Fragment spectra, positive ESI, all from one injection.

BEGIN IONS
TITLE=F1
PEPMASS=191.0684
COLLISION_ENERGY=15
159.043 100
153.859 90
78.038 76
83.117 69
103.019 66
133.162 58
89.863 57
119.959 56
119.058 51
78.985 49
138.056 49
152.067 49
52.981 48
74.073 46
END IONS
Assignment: Mass differences fit CH4O to 159.043. RT 59 s.

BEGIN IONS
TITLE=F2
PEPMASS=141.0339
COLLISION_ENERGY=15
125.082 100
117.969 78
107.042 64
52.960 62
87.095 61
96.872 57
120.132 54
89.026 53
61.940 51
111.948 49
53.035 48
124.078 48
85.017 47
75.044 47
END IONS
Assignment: Unassigned. RT 80 s.

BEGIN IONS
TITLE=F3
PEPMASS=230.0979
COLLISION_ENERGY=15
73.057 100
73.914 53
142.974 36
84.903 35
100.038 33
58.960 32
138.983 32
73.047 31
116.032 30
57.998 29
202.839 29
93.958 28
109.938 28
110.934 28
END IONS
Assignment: No confident match or formula. RT 72 s.

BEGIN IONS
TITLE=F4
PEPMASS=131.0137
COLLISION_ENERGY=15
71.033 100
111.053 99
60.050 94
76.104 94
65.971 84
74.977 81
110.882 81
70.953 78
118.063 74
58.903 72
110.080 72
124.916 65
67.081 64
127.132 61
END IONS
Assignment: Unknown. RT 57 s.

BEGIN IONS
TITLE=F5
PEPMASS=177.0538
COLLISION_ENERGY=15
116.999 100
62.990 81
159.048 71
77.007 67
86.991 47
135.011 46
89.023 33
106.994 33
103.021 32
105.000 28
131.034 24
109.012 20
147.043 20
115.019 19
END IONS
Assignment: Mass differences fit CH2O to 147.043. RT 19 s.

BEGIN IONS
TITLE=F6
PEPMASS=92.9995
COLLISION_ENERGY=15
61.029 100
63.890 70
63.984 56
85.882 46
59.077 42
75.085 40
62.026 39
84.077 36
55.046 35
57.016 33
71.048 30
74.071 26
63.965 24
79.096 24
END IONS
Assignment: Unknown. RT 114 s.

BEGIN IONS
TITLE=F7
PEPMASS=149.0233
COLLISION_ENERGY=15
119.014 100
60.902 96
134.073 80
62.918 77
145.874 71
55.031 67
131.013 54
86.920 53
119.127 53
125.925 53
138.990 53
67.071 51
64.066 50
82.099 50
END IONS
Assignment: Mass differences fit H2O to 131.013. RT 37 s.

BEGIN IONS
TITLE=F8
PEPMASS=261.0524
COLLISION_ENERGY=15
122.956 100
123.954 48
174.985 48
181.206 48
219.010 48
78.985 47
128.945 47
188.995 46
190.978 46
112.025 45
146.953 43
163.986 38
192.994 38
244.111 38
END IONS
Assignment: Unknown. RT 86 s.

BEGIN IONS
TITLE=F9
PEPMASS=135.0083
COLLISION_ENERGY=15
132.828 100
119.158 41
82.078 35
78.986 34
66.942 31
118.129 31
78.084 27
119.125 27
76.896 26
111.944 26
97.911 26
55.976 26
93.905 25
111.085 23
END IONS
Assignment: Unknown. RT 5 s.

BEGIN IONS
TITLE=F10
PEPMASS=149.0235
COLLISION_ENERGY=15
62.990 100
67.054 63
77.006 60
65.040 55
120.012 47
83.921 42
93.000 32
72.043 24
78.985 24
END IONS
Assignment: Unknown. RT 68 s.

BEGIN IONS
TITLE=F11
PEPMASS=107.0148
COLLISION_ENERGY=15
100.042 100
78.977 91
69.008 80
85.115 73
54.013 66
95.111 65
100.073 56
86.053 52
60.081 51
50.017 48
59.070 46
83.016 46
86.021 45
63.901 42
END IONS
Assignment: The ion at 54.013 would be the monomer if this is a proton-bound dimer. RT 13 s.

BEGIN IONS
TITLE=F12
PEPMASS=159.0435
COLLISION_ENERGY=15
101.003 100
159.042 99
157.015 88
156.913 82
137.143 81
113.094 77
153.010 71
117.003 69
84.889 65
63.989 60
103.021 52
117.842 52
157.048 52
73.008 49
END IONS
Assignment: No annotation. RT 116 s.

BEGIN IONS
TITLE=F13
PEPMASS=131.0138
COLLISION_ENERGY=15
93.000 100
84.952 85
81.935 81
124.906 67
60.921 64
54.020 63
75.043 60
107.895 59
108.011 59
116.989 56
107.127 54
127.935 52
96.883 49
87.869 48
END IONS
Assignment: No annotation. RT 27 s.

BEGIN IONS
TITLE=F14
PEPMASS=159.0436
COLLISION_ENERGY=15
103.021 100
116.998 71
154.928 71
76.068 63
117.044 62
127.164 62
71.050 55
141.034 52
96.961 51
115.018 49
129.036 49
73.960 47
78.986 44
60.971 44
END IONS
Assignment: Mass differences fit H2O to 141.034, C3H6 to 116.998. RT 13 s.

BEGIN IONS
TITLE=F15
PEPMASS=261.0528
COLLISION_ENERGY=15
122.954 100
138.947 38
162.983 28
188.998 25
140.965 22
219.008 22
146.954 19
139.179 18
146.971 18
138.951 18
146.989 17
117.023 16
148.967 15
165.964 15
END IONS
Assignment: No annotation. RT 34 s.

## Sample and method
Mass spectrometer: Waters SYNAPT G2-S
